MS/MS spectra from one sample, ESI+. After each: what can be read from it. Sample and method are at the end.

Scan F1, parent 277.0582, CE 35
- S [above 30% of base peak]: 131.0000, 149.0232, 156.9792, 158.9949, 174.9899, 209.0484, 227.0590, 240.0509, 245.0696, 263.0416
Mass differences fit C6H10O4 to 131.0000. Formula: undetermined. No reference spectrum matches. tR 9.2 min.

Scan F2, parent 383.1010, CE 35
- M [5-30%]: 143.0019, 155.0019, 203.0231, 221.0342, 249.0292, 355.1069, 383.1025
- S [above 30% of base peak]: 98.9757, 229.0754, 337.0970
Probably not a sample metabolite as such: calcium adduct ion, CaC16H23O8+. Estimated probability 0.82. tR 9.2 min.

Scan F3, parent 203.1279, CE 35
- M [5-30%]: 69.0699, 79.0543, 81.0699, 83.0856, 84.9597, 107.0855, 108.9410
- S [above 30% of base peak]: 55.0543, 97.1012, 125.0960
Peaks explained: 125.0960 C8H13O+, 97.1012 C7H13+, 83.0856 C6H11+, 55.0543 C4H7+. Tentatively COC(=O)CCCCCCCC(=O)O (C10H18O4, [M+H]+). Estimated probability 0.63. tR 9.2 min.
Chance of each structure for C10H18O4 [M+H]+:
- COC(=O)CCCCCCCC(=O)O 0.63
- Sebacic acid, O=C(O)CCCCCCCCC(=O)O 0.09
- not listed 0.28

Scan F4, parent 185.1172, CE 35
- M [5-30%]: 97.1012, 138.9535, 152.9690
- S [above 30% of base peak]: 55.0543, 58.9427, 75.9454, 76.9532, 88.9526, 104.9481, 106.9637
Composition C10H17O3+; not identified further. Another ion of the same compound would help confirm this. Some main peaks are unassigned, so the spectrum may be mixed. tR 9.2 min.

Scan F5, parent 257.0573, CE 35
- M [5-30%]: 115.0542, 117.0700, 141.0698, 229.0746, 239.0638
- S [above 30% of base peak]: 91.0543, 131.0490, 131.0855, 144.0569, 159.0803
Mass differences fit H3PO4 to 159.0803. Best ion formula, uncertain: C11H14O5P+. Estimated probability 0.61. The spectrum may be mixed. tR 9.2 min.

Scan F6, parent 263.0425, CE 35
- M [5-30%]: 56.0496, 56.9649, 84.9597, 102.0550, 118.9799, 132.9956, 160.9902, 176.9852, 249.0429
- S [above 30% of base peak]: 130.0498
Small ions: 130.0498 C5H8NO3+, 102.0550 C4H8NO2+, 56.0496 C3H6N+. Candidate ion formulas, none certain: C8H12N2O6P+ (45% of fragment height). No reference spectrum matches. The spectrum may be mixed. tR 9.2 min.

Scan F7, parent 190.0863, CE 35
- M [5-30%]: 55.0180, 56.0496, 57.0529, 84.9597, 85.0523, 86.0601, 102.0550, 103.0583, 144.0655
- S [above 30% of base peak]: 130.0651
Mass differences fit C2H4O2 to 130.0651. Tentatively Indole-3-propionic acid, O=C(O)CCc1c[nH]c2ccccc12 (C11H11NO2, [M+H]+). Estimated probability 0.69. The spectrum may be mixed. tR 9.3 min.
Chance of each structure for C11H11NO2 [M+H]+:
- Indole-3-propionic acid, O=C(O)CCc1c[nH]c2ccccc12 0.69
- not listed 0.31

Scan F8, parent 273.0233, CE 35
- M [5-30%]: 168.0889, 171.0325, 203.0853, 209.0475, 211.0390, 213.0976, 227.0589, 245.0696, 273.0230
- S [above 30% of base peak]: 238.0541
Formula: undetermined. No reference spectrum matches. The spectrum may be mixed. tR 9.1 min.

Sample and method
MS platform: Thermo Orbitrap ID-X tribrid
Study design: Plasma metabolomics of adult COVID-19 patients to find metabolite changes linked to disease severity (non-severe outpatients versus severe hospitalized patients).
Run type: pooled QC
Sample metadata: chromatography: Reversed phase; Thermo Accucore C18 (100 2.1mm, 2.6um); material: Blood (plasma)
Title: Metabolomics of COVID patients
